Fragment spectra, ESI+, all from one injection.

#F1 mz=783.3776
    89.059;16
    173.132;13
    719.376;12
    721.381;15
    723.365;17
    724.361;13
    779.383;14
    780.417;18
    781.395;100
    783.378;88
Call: Fragments with one fitting formula: 173.132 C13H17+, 89.059 C4H9O2+. It comes off at 6.0 min.

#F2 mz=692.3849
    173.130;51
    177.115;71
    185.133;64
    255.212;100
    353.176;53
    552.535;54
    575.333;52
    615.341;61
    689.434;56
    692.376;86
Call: Ion formula probably C33H58NO14+. This scan alone may not settle the call. It comes off at 6.1 min.

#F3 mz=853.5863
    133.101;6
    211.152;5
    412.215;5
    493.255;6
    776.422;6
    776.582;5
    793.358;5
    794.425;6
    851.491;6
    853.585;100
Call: Ion formula probably C42H86NaO15+. This ion alone may not settle the call. It comes off at 6.1 min.

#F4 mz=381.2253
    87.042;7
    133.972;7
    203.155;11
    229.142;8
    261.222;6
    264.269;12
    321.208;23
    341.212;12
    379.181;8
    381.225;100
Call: Ion formula probably C19H34NaO6+. This scan alone may not settle the call. It comes off at 6.1 min.

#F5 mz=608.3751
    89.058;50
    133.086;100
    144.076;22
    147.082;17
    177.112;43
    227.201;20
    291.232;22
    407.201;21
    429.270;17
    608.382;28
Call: Fragments with one fitting formula: 144.076 C5H10N3O2+. It comes off at 6.1 min.

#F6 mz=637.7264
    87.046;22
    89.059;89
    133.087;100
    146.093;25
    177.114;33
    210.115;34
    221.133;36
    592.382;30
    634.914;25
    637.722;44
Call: Fragments with one fitting formula: 89.059 C4H9O2+. It comes off at 6.1 min.

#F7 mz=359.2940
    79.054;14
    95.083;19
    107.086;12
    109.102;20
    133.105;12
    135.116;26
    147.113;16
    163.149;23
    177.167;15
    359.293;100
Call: The ion is C24H39O2+. It comes off at 6.1 min.

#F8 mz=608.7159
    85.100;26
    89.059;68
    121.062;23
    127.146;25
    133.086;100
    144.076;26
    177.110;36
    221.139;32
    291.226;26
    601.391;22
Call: Fragments with one fitting formula: 144.076 C5H10N3O2+, 133.086 C6H13O3+, 89.059 C4H9O2+, 85.100 C6H13+. It comes off at 6.1 min.

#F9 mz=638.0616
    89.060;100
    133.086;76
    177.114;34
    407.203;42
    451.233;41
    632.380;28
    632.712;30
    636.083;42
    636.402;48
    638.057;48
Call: Fragments with one fitting formula: 89.060 C4H9O2+. It comes off at 6.1 min.

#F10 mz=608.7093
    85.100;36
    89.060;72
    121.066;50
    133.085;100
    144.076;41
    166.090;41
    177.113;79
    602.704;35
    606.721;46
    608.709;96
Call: Fragments with one fitting formula: 144.076 C5H10N3O2+, 89.060 C4H9O2+. It comes off at 6.1 min.

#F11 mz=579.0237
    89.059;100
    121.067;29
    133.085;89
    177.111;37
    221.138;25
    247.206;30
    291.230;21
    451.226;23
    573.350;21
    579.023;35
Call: Fragments with one fitting formula: 133.085 C6H13O3+, 89.059 C4H9O2+. It comes off at 6.1 min.

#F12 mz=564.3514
    85.100;38 [C6H13+]
    89.059;69
    133.085;100
    155.099;18
    177.111;31
    188.104;28
    221.137;22
    227.201;21 [C14H27O2+]
    291.232;18 [C19H31O2+]
    311.200;21 [C21H27O2+]
Call: Ion formula probably C31H50NO8+. This spectrum alone may not be enough to confirm it. Estimated probability 0.58. It comes off at 6.2 min.

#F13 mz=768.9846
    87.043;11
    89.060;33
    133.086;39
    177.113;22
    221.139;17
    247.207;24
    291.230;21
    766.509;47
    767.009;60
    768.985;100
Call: Fragments with one fitting formula: 133.086 C6H13O3+, 89.060 C4H9O2+. It comes off at 6.2 min.

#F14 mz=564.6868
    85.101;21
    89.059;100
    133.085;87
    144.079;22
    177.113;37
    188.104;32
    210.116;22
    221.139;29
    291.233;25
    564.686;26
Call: Fragments with one fitting formula: 133.085 C6H13O3+, 89.059 C4H9O2+, 85.101 C6H13+. It comes off at 6.2 min.

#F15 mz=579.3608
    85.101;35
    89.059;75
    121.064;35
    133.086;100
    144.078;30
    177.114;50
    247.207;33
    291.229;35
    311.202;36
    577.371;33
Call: Fragments with one fitting formula: 89.059 C4H9O2+, 85.101 C6H13+. It comes off at 6.2 min.

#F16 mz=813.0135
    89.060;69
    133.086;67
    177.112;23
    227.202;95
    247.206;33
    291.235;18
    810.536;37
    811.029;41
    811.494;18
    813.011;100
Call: Fragments with one fitting formula: 133.086 C6H13O3+, 89.060 C4H9O2+. It comes off at 6.2 min.

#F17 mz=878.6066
    89.059;6 [C4H9O2+]
    133.085;9 [C6H13O3+]
    177.112;3
    227.201;100 [C14H27O2+]
    228.205;14
    861.589;3
    877.079;4
    878.606;44 [C42H88NO17+ precursor]
Call: Likely CCCCCCCCCCCC(=O)OCCOCCOCCOCCOCCOCCOCCOCCOCCOCCOCCOCCOCCOCCOCCO or a close isomer (C42H84O17, [M+NH4]+). Estimated probability 0.76. It comes off at 6.2 min.
Chance of each structure for C42H84O17 [M+NH4]+: 76% CCCCCCCCCCCC(=O)OCCOCCOCCOCCOCCOCCOCCOCCOCCOCCOCCOCCOCCOCCOCCO; 24% something else

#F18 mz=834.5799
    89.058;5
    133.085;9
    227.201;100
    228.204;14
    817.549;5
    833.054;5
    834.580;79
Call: The ion is C40H84NO16+. It comes off at 6.2 min.

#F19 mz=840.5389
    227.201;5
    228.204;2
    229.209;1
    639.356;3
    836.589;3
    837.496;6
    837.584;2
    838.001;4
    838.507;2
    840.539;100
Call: No annotation. It comes off at 6.2 min.

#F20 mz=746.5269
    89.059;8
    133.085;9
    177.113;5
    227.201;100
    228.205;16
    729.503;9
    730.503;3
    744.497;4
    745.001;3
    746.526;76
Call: The ion is C36H76NO14+. It comes off at 6.2 min.

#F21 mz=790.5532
    89.060;7 [C4H9O2+]
    133.086;9 [C6H13O3+]
    177.112;4
    227.201;100 [C14H27O2+]
    228.204;17
    773.526;4 [C38H77O15+]
    790.555;46 [C38H80NO15+ precursor]
Call: Likely CCCCCCCCCCCC(=O)OCCOCCOCCOCCOCCOCCOCCOCCOCCOCCOCCOCCOCCO or a close isomer (C38H76O15, [M+NH4]+). Likely class: Fatty Acyls. Estimated probability 0.74. It comes off at 6.2 min.
Chance of each structure for C38H76O15 [M+NH4]+: 74% CCCCCCCCCCCC(=O)OCCOCCOCCOCCOCCOCCOCCOCCOCCOCCOCCOCCOCCO; 26% something else

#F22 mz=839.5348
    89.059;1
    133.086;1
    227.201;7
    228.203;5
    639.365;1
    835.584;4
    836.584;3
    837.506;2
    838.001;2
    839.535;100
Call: Ion formula probably C40H80NaO16+. It comes off at 6.2 min.

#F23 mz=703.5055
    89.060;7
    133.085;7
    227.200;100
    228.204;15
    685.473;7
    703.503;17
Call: Fragments with one fitting formula: 133.085 C6H13O3+, 89.060 C4H9O2+. It comes off at 6.2 min.

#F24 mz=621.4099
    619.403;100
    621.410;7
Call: Ion formula probably C30H60NaO11+. What was isolated is the M+2 isotope of that ion. Estimated probability 0.66. It comes off at 6.2 min.

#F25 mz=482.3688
    227.201;100 [C14H27O2+]
    228.204;15
    465.344;15
    466.347;3
    482.371;10 [C24H52NO8+ precursor]
Call: Likely CCCCCCCCCCCC(=O)OCCOCCOCCOCCOCCOCCO or a close isomer (C24H48O8, [M+NH4]+). Likely class: Fatty Acyls. Estimated probability 0.77. It comes off at 6.3 min.
Chance of each structure for C24H48O8 [M+NH4]+: 77% CCCCCCCCCCCC(=O)OCCOCCOCCOCCOCCOCCO; 23% something else

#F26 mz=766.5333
    89.059;11 [C4H9O2+]
    133.085;13 [C6H13O3+]
    177.114;6
    247.204;14 [C17H27O+]
    291.233;13
    392.322;6
    397.271;100 [C26H37O3+]
    763.462;6
    763.523;11
    766.531;65 [C39H76NO13+ precursor]
Call: [M+NH4]+ of C39H72O13; best candidate, uncertain: CCCCCCCCCc1ccc(OCCOCCOCCOCCOCCOCCOCCOCCOCCOCCOCCOCCO)cc1. Estimated probability 0.64. It comes off at 6.3 min.
Chance of each structure for C39H72O13 [M+NH4]+: 64% CCCCCCCCCc1ccc(OCCOCCOCCOCCOCCOCCOCCOCCOCCOCCOCCOCCO)cc1; 36% something else

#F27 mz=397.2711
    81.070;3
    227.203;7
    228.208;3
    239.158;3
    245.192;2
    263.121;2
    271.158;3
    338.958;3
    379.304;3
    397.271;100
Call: The ion is C24H38NaO3+. This ion alone may not settle the call. It comes off at 6.4 min.

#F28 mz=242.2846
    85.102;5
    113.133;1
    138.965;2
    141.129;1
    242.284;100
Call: The ion is C16H36N+. It comes off at 6.4 min.

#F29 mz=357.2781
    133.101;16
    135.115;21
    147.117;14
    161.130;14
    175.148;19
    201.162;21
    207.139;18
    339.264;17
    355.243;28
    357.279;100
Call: The ion is C24H37O2+. It comes off at 6.4 min.

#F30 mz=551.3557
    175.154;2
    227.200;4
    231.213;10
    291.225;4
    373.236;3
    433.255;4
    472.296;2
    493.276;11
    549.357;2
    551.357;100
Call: Ion formula probably C29H52NaO8+. This ion alone may not settle the call. It comes off at 6.4 min.

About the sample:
Sample origin: Homo sapiens
Mass spectrometer: maXis
Study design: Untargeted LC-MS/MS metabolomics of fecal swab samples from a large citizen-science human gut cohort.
Material: feces
Clinical group: unhealthy (not otherwise specified)
Extract: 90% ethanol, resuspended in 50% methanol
Study: AmericanGut3K dataset
